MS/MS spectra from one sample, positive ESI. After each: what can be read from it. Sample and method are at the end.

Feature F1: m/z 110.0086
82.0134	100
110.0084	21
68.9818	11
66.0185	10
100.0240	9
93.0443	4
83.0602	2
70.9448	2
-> Likely magnesium adduct ion: MgC3H4NO2+. Estimated probability 0.71. RT 52 s.

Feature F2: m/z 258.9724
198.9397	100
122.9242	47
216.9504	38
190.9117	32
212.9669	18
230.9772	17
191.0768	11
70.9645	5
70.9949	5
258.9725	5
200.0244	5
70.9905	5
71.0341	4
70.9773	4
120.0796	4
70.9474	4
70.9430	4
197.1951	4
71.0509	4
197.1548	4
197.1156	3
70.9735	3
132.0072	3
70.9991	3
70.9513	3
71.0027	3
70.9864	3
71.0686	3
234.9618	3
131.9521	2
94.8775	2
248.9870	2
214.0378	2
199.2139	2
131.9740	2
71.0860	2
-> Likely inorganic or metal-containing ion. Estimated probability 0.80. RT 52 s.

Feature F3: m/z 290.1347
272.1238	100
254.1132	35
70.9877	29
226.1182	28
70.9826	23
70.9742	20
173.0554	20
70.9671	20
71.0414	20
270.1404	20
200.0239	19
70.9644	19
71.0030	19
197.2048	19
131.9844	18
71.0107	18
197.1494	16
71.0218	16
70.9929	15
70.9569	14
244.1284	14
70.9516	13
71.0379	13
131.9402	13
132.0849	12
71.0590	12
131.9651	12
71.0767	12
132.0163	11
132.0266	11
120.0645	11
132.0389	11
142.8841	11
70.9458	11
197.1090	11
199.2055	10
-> Tentative composition C11H20N3O6+. Much of the strong signal is not assigned to this ion. RT 104 s.

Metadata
Species: Homo sapiens
Instrument: LTQ Orbitrap
Sample metadata: method: positive ionization, DDA, LTQ Orbitrap; material: urine; treatment: bilberry (Vaccinium myrtillus) supplement; time: 60 min
Data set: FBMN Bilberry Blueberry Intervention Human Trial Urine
Tags: Metabolomics, Clinical trial, Human Urine, High Resolution LC-MS
